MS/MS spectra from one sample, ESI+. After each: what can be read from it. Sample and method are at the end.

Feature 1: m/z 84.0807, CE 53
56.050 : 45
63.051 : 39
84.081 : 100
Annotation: Ion formula C5H10N+; adduct and structure open. A better scan would help confirm this. Estimated probability 0.98. The spectrum may be mixed. Eluted at 1931 s.
Annotated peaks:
m/z 56.050 C3H6N+
m/z 84.081 C5H10N+ (precursor)

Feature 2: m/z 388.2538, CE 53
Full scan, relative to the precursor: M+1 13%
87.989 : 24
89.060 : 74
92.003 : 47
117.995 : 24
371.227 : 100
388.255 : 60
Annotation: [M+NH4]+ of C16H34O9, probably Octaethylene glycol, OCCOCCOCCOCCOCCOCCOCCOCCO. Estimated probability 0.80. Eluted at 1935 s.
Ranked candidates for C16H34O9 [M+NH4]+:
Octaethylene glycol, OCCOCCOCCOCCOCCOCCOCCOCCO: 0.80
other: 0.20
Annotated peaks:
m/z 89.060 C4H9O2+ from *CCOCCO
m/z 371.227 C16H35O9+
m/z 388.255 C16H38NO9+ (precursor)

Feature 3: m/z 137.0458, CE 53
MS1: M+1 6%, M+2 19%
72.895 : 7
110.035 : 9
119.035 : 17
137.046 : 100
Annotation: Tentatively Allopurinol, Oc1ncnc2n[nH]cc12 or a related isomer (C5H4N4O, [M+H]+). Estimated probability 0.52. Eluted at 1935 s.
Ranked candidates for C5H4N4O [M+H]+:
Allopurinol, Oc1ncnc2n[nH]cc12: 0.48
Hypoxanthine, Oc1ncnc2nc[nH]c12: 0.10
9-hydroxypurine, On1cnc2cncnc21: 0.05
other: 0.37
Annotated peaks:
m/z 110.035 C4H4N3O+
m/z 119.035 C5H3N4+
m/z 137.046 C5H5N4O+ (precursor)

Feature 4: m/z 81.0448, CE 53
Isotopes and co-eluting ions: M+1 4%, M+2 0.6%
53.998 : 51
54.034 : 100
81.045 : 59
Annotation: Ion C4H5N2+, likely [M+H]+ of C4H4N2; structure open. Estimated probability 0.88. Eluted at 1922 s.
Ranked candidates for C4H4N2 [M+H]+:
Pyrimidine, c1cncnc1: 0.29
Pyridazine, c1ccnnc1: 0.07
Pyrazine, c1cnccn1: 0.07
other: 0.57
Annotated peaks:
m/z 54.034 C3H4N+
m/z 81.045 C4H5N2+ (precursor)

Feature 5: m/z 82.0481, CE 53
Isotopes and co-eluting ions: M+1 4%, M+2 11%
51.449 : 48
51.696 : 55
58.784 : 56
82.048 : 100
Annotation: Ion formula C4H5N2+; adduct and structure open. The selected precursor is its M+1 isotope peak. Eluted at 1922 s.

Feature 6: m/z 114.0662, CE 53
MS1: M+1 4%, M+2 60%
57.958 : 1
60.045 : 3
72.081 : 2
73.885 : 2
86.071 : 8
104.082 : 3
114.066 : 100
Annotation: Tentatively Creatinine, CN1CC(=O)NC1=N or a related isomer (C4H7N3O, [M+H]+). Estimated probability 0.64. Eluted at 1934 s.
Ranked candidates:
Creatinine, CN1CC(=O)NC1=N as [M+H]+: 0.32
Creatine, CN(CC(=O)O)C(=N)N as [M+H-H2O]+: 0.06
other: 0.62
Annotated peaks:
m/z 60.045 C2H6NO+
m/z 86.071 C3H8N3+
m/z 114.066 C4H8N3O+ (precursor)

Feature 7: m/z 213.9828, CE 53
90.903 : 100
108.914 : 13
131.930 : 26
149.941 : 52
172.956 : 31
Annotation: Reads as inorganic or metal-containing ion. Estimated probability 0.80. Eluted at 1926 s.

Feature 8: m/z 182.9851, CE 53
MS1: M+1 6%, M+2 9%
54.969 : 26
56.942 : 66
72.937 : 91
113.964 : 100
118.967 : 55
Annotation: Reads as inorganic or metal-containing ion. Estimated probability 0.65. Eluted at 1922 s.

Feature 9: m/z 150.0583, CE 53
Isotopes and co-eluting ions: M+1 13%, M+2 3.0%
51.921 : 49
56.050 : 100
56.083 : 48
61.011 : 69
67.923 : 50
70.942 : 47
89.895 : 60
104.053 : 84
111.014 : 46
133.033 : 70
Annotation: Tentatively Methionine, CSCCC(N)C(=O)O (C5H11NO2S, [M+H]+). Likely class: Carboxylic acids and derivatives. Estimated probability 0.62. Eluted at 1922 s.
Ranked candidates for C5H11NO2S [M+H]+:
Methionine, CSCCC(N)C(=O)O: 0.62
[(1R)-1-amino-3-methylsulfanylpropyl] formate, CSCCC(N)OC=O: 0.03
other: 0.35
Annotated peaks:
m/z 56.050 C3H6N+
m/z 61.011 C2H5S+
m/z 104.053 C4H10NS+
m/z 133.033 C5H9O2S+

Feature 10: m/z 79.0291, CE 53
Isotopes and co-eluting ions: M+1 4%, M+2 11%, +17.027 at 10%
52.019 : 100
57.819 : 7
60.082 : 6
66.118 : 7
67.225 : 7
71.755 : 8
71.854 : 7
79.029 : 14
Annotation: Ion formula C4H3N2+; adduct and structure open. A better scan would help confirm this. Estimated probability 0.93. Eluted at 1925 s.
Annotated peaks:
m/z 52.019 C3H2N+
m/z 79.029 C4H3N2+ (precursor)

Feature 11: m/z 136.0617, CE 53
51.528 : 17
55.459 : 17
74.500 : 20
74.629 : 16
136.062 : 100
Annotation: Ion formula C5H6N5+; adduct and structure open. A better scan would help confirm this. The spectrum may be mixed. Eluted at 1929 s.

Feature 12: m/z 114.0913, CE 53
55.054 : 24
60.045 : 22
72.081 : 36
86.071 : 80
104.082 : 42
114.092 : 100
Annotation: Ion formula C6H12NO+; adduct and structure open. The spectrum may be mixed. Eluted at 1919 s.

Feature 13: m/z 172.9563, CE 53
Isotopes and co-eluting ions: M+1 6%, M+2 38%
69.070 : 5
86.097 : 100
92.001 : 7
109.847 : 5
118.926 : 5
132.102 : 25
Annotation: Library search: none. No confident formula. Eluted at 1926 s.

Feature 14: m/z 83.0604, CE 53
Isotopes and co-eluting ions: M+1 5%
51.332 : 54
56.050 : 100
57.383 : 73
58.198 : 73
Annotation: Ion formula C4H7N2+; adduct and structure open. A better scan would help confirm this. Some main peaks are unassigned, so the spectrum may be mixed. Eluted at 1938 s.

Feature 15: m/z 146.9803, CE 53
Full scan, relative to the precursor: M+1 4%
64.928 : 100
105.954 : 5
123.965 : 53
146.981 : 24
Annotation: Reads as inorganic or metal-containing ion. Estimated probability 0.80. Eluted at 1925 s.

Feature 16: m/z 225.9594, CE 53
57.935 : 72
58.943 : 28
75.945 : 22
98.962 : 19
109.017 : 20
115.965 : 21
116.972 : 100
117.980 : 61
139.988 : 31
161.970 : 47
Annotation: Reads as inorganic or metal-containing ion. Estimated probability 0.80. Eluted at 1932 s.

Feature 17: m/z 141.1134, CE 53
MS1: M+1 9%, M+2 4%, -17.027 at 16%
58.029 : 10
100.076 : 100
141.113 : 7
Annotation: Ion formula probably C6H13N4+. A better scan would help confirm this. Eluted at 1929 s.

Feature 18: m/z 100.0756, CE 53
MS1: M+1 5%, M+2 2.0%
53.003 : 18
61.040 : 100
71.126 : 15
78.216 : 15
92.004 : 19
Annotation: Ion formula probably C5H10NO+. A better scan would help confirm this. Some main peaks are unassigned, so the spectrum may be mixed. Eluted at 1922 s.

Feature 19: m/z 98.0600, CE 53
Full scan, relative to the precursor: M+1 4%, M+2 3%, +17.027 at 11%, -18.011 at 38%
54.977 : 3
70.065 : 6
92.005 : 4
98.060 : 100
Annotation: Ion formula probably C5H8NO+. Eluted at 1919 s.

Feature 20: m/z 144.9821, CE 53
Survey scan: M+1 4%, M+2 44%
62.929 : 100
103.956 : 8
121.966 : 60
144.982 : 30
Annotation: Reads as inorganic or metal-containing ion. Estimated probability 0.80. Eluted at 1931 s.

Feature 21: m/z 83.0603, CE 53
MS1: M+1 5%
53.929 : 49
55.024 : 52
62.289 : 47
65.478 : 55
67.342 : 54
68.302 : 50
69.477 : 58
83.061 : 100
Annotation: Ion formula C4H7N2+; adduct and structure open. A better scan would help confirm this. Some main peaks are unassigned, so the spectrum may be mixed. Eluted at 1922 s.

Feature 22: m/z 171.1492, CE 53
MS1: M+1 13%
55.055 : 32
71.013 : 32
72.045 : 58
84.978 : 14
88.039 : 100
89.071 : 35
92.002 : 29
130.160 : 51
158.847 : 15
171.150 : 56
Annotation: Ion formula probably C9H19N2O+. Some main peaks are unassigned, so the spectrum may be mixed. Eluted at 1925 s.

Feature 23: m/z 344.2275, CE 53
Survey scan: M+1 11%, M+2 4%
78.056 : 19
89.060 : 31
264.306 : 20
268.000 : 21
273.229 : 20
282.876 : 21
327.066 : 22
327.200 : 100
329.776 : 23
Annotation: Ion formula probably C14H34NO8+. Eluted at 1916 s.

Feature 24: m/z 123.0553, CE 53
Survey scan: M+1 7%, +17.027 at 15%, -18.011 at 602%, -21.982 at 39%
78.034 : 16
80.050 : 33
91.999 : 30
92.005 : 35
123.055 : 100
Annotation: Ion formula C6H7N2O+; adduct and structure open. A better scan would help confirm this. Eluted at 1935 s.

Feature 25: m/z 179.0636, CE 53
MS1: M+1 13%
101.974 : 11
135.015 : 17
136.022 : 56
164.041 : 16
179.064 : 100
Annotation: Ion C9H11N2S+, likely [M+H]+ of C9H10N2S; structure open. Estimated probability 0.85. Eluted at 1935 s.
Ranked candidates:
N,N-dimethyl-1,3-benzothiazol-2-amine, CN(C)c1nc2ccccc2s1 as [M+H]+: 0.09
N,N-dimethyl-1,3-benzothiazol-1-ium-1-amine, CN(C)[s+]1cnc2ccccc21 as [M]+: 0.05
other: 0.86
Annotated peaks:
m/z 135.015 C7H5NS+•
m/z 136.022 C7H6NS+
m/z 164.041 C8H8N2S+•
m/z 179.064 C9H11N2S+ (precursor)

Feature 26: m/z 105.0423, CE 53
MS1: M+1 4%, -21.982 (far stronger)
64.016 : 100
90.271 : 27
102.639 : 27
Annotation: Ion formula probably C4H6N2Na+. A better scan would help confirm this. Estimated probability 0.75. Eluted at 1919 s.
Annotated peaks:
m/z 64.016 C2H3NNa+

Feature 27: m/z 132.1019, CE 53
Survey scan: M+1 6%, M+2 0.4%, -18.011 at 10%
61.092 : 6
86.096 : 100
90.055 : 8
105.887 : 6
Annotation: Ion C6H14NO2+, likely [M+H]+ of C6H13NO2; structure open. Likely class: Carboxylic acids and derivatives. Estimated probability 0.77. Eluted at 1928 s.
Ranked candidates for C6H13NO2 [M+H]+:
Isoleucine, CCC(C)C(N)C(=O)O: 0.27
Leucine, CC(C)CC(N)C(=O)O: 0.06
other: 0.67
Annotated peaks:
m/z 86.096 C5H12N+
m/z 90.055 C3H8NO2+

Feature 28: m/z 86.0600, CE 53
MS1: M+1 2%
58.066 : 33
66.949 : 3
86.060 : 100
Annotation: Ion formula C4H8NO+; adduct and structure open. A better scan would help confirm this. Estimated probability 0.97. Eluted at 1928 s.
Ranked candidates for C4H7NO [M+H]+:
3-aminobut-3-en-2-one, C=C(N)C(C)=O: 0.22
1,3-dimethylaziridin-2-one, CC1C(=O)N1C: 0.10
Methacrylamide, C=C(C)C(N)=O: 0.07
other: 0.61
Annotated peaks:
m/z 58.066 C3H8N+
m/z 86.060 C4H8NO+ (precursor)

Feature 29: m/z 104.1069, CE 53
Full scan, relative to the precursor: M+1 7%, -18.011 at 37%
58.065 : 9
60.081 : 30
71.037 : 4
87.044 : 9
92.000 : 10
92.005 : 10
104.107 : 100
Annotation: Ion formula C5H14NO+; adduct and structure open. A better scan would help confirm this. Estimated probability 0.98. Eluted at 1919 s.
Annotated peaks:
m/z 58.065 C3H8N+
m/z 60.081 C3H10N+
m/z 104.107 C5H14NO+ (precursor)

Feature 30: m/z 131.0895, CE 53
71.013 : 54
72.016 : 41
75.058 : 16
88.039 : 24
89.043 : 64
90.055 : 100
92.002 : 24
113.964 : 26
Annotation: Ion C6H12NO2+, likely [M+H]+ of C6H11NO2; structure open. The selected precursor is its M+1 isotope peak. Estimated probability 0.89. The spectrum may be mixed. Eluted at 1929 s.

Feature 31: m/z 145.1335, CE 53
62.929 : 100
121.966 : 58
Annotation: Ion formula C7H17N2O+; adduct and structure open. This ion alone may not settle the call. Some main peaks are unassigned, so the spectrum may be mixed. The spectrum may be mixed. Eluted at 1932 s.

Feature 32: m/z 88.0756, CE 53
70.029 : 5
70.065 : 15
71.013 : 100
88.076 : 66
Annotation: Ion formula C4H10NO+; adduct and structure open. A better scan would help confirm this. The spectrum may be mixed. Eluted at 1919 s.

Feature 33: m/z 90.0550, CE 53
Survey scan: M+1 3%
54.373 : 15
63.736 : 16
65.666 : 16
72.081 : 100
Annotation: Ion formula C3H8NO2+; adduct and structure open. A better scan would help confirm this. Some main peaks are unassigned, so the spectrum may be mixed. Eluted at 1925 s.

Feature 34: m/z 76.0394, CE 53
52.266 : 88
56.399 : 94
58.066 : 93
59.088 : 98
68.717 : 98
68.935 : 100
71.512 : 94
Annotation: Ion formula probably C2H6NO2+. Some main peaks are unassigned, so the spectrum may be mixed. Eluted at 1925 s.

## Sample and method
Mass spectrometer: Thermo Q Exactive Orbitrap
Run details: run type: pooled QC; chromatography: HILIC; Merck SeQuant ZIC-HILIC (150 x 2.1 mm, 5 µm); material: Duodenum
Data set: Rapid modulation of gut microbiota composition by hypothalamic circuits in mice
